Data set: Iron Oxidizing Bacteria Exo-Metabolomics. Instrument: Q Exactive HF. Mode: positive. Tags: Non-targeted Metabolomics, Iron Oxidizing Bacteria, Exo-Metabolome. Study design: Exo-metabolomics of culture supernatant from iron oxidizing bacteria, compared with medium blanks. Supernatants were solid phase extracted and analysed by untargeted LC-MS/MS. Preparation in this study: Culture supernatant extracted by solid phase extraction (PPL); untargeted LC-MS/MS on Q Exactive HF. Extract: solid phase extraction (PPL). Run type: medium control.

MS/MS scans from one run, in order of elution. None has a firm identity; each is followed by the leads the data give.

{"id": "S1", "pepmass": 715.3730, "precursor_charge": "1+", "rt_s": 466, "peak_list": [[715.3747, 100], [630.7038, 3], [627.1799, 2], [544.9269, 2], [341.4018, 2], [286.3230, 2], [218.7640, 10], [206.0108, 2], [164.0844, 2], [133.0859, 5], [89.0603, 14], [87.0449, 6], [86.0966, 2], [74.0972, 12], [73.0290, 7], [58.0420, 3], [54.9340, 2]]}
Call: Small ions: 89.0603 C4H9O2+, 86.0966 C5H12N+, 73.0290 C3H5O2+. Often a marker: 89.0603 (polyethylene glycol unit), 86.0966 (leucine or isoleucine immonium); isomers are possible.

{"id": "S2", "pepmass": 158.1540, "precursor_charge": "1+", "rt_s": 466, "peak_list": [[158.1539, 100, "C9H20NO+ precursor"], [153.9560, 6], [146.9614, 10], [135.9454, 4], [134.9726, 2], [128.9509, 10], [125.9612, 2], [125.0027, 12], [117.9597, 2], [113.0599, 3], [107.9508, 1], [106.9923, 4], [102.0917, 21, "C5H12NO+ loss of C4H8"], [97.0082, 4], [90.9481, 3], [88.9688, 1], [78.9977, 1], [72.9377, 2], [72.0814, 4, "C4H10N+ loss of C5H10O"], [71.0861, 34, "C5H11+ loss of C4H9NO"], [57.0706, 42, "C4H9+"], [55.9351, 16]]}
Call: Likely formula C9H19NO ([M+H]+, ion C9H20NO+). Confidence 0.84.
Structure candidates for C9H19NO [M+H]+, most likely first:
0.06 3-methyl-N-(2-methylpropyl)butanamide, CC(C)CNC(=O)CC(C)C
0.06 N-(2-methylpropyl)pentanamide, CCCCC(=O)NCC(C)C
0.05 N,N-dibutylformamide, CCCCN(C=O)CCCC
0.83 none of these

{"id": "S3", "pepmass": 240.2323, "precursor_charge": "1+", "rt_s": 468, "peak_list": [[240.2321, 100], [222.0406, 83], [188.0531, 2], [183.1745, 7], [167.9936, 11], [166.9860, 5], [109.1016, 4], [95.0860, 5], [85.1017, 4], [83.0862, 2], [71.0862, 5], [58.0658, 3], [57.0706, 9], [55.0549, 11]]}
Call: Best ion formula, uncertain: C15H30NO+. This ion alone may not settle the call.

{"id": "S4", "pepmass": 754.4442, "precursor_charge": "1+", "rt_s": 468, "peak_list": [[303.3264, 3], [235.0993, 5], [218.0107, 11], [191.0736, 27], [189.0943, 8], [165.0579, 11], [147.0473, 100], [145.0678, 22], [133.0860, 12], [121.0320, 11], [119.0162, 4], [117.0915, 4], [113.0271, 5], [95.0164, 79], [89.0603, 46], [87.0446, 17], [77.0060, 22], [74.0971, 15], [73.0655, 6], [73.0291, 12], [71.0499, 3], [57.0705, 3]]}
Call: Small ions: 133.0860 C6H13O3+, 89.0603 C4H9O2+, 87.0446 C4H7O2+, 74.0971 C4H12N+, 73.0655 C4H9O+, 73.0291 C3H5O2+. Often a marker: 89.0603 (polyethylene glycol unit); isomers are possible.

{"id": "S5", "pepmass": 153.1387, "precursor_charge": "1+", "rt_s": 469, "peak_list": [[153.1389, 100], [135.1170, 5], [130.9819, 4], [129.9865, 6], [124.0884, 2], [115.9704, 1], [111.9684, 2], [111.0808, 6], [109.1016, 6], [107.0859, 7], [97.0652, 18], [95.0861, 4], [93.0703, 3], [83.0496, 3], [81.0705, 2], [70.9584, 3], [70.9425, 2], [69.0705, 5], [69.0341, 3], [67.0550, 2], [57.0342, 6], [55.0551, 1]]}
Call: Ion formula C9H17N2+; adduct and structure open. This ion alone may not settle the call.

{"id": "S6", "pepmass": 240.0513, "precursor_charge": "1+", "rt_s": 469, "peak_list": [[240.0513, 6, "C11H14NOS2+ precursor"], [222.0406, 100, "C11H12NS2+ loss of H2O"], [183.1744, 7], [167.9937, 12, "C7H6NS2+ (piece *Sc1nc2ccccc2s1)"], [166.9857, 4], [109.1017, 4, "C8H13+"], [95.0860, 6, "C7H11+"], [85.1017, 4], [83.0860, 3], [71.0862, 5, "C5H11+"], [58.0658, 2], [57.0706, 8, "C4H9+"], [55.0549, 13, "C4H7+"]]}
Call: Likely 1-(1,3-benzothiazol-2-ylsulfanyl)-2-methylpropan-2-ol, CC(C)(O)CSc1nc2ccccc2s1 (C11H13NOS2, [M+H]+). Class: Benzothiazoles. Confidence 0.71.
Structure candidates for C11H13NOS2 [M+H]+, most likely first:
0.71 1-(1,3-benzothiazol-2-ylsulfanyl)-2-methylpropan-2-ol, CC(C)(O)CSc1nc2ccccc2s1
0.29 none of these

{"id": "S7", "pepmass": 244.2272, "precursor_charge": "1+", "rt_s": 471, "peak_list": [[244.2272, 100, "C14H30NO2+ precursor"], [230.0014, 1], [226.2164, 2], [217.0960, 2], [217.0694, 4], [198.2217, 50, "C13H28N+ loss of CH2O2"], [146.1541, 2], [142.0776, 1], [85.1018, 12, "C6H13+"], [76.0399, 34, "C2H6NO2+"], [71.0862, 29, "C5H11+"], [62.0608, 8, "C2H8NO+"], [57.0706, 48, "C4H9+"]]}
Call: [M+H]+ of C14H29NO2; probably 2-(dodecylamino)acetic acid, CCCCCCCCCCCCNCC(=O)O or a near isomer. Class: Carboxylic acids and derivatives. Confidence 0.81.
Structure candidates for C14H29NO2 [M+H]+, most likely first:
0.81 2-(dodecylamino)acetic acid, CCCCCCCCCCCCNCC(=O)O
0.19 none of these

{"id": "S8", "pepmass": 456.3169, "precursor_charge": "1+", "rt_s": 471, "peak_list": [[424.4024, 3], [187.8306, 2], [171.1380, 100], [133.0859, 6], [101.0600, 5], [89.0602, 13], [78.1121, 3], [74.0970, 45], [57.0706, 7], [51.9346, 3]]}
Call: Small ions: 89.0602 C4H9O2+, 74.0970 C4H12N+.

{"id": "S9", "pepmass": 313.2373, "precursor_charge": "1+", "rt_s": 471, "peak_list": [[295.2258, 19], [277.2139, 15], [267.1748, 23], [181.0012, 22], [169.1013, 62, "C13H13+"], [145.0995, 16], [141.1278, 47, "C9H17O+"], [133.1016, 15, "C10H13+"], [125.0963, 14, "C8H13O+"], [121.1014, 17, "C9H13+"], [109.1014, 24, "C8H13+"], [107.0857, 16, "C8H11+"], [99.0810, 35, "C6H11O+"], [95.0862, 30, "C7H11+"], [93.0703, 14, "C7H9+"], [91.0547, 15, "C7H7+"], [81.0704, 32, "C6H9+"], [74.0970, 100], [71.0861, 38, "C5H11+"], [69.0704, 17, "C5H9+"], [67.0549, 32, "C5H7+"], [57.0705, 32, "C4H9+"]]}
Call: Ion formula C18H33O4+; adduct and structure open. Confidence 1.00.

{"id": "S10", "pepmass": 515.3253, "precursor_charge": "1+", "rt_s": 473, "peak_list": [[515.3242, 29, "C24H51O9S+ precursor"], [459.2603, 11], [415.2354, 10], [353.1987, 21], [297.1363, 10], [271.1200, 7], [253.1108, 12, "C10H21O5S+"], [219.8781, 11], [209.0842, 13, "C8H17O4S+"], [165.0585, 12, "C6H13O3S+"], [145.1225, 12, "C8H17O2+"], [121.0319, 16, "C4H9O2S+"], [103.0213, 7, "C4H7OS+"], [101.0965, 25, "C6H13O+"], [93.0009, 7, "C2H5O2S+"], [89.0602, 100, "C4H9O2+"], [87.0445, 8, "C4H7O2+"], [77.0062, 10, "C2H5OS+"], [74.9905, 7, "C2H3OS+"], [74.0970, 25], [57.0705, 39, "C4H9+"], [55.0549, 16, "C4H7+"]]}
Call: Best ion formula, uncertain: C24H51O9S+. Confidence 0.70.

{"id": "S11", "pepmass": 313.2849, "precursor_charge": "1+", "rt_s": 474, "peak_list": [[295.2287, 12], [291.0711, 12], [290.0776, 10], [277.2169, 10], [169.1008, 11], [147.0804, 35, "C10H11O+"], [145.0992, 8], [141.1274, 16, "C9H17O+"], [121.1014, 19, "C9H13+"], [119.0860, 12, "C9H11+"], [109.1020, 17, "C8H13+"], [107.0862, 18, "C8H11+"], [99.0809, 15, "C6H11O+"], [95.0859, 33, "C7H11+"], [93.0708, 10, "C7H9+"], [91.0547, 16, "C7H7+"], [81.0703, 31, "C6H9+"], [79.0550, 9, "C6H7+"], [74.0970, 100, "C4H12N+"], [71.0863, 16, "C5H11+"], [67.0549, 18, "C5H7+"], [57.0705, 30, "C4H9+"]]}
Call: Best ion formula, uncertain: C18H37N2O2+. Confidence 0.55.

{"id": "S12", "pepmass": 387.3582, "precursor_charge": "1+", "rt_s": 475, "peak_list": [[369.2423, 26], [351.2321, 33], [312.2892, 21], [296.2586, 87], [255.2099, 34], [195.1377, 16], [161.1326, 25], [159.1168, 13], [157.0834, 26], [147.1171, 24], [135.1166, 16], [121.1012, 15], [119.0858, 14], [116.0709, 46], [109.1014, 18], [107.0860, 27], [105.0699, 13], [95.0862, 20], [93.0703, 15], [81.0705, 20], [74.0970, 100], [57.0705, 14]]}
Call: Small ions: 147.1171 C11H15+, 121.1012 C9H13+, 119.0858 C9H11+, 116.0709 C5H10NO2+, 109.1014 C8H13+, 107.0860 C8H11+, 105.0699 C8H9+, 95.0862 C7H11+, 93.0703 C7H9+, 81.0705 C6H9+, 74.0970 C4H12N+, 57.0705 C4H9+. Formula candidates: C22H47N2O3+ (53% of fragment height).

{"id": "S13", "pepmass": 382.2225, "precursor_charge": "1+", "rt_s": 475, "peak_list": [[218.1950, 25], [203.1066, 24, "C13H15O2+"], [185.0960, 41, "C13H13O+"], [167.0852, 11, "C13H11+"], [157.1008, 15, "C12H13+"], [147.0805, 10, "C10H11O+"], [135.1016, 9, "C6H15O3+"], [129.0701, 70, "C10H9+"], [117.0908, 10, "C6H13O2+"], [101.0604, 8, "C5H9O2+"], [89.0603, 11, "C4H9O2+"], [74.0971, 100], [73.9198, 5], [59.0499, 5, "C3H7O+"], [57.0706, 23, "C4H9+"], [57.0339, 8, "C3H5O+"], [54.0714, 5], [50.9885, 5]]}
Call: Best ion formula, uncertain: C20H32NO6+. This spectrum alone may not be enough to confirm it. Confidence 0.56.

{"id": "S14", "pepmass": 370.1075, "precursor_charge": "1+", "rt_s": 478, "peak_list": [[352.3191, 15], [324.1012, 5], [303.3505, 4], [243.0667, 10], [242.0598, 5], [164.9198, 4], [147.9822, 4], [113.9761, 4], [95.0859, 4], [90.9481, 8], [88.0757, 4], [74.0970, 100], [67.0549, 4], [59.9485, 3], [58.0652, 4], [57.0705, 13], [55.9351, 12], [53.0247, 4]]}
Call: Small ions: 74.0970 C4H12N+, 57.0705 C4H9+. Formula candidates: C23H16NO4+ (48% of fragment height); C15H20N3O6S+ (56% of fragment height).

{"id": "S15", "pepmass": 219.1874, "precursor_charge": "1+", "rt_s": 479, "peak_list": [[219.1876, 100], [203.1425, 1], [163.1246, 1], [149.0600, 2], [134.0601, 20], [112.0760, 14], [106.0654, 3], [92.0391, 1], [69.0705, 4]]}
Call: Small ions: 106.0654 C7H8N+, 69.0705 C5H9+.
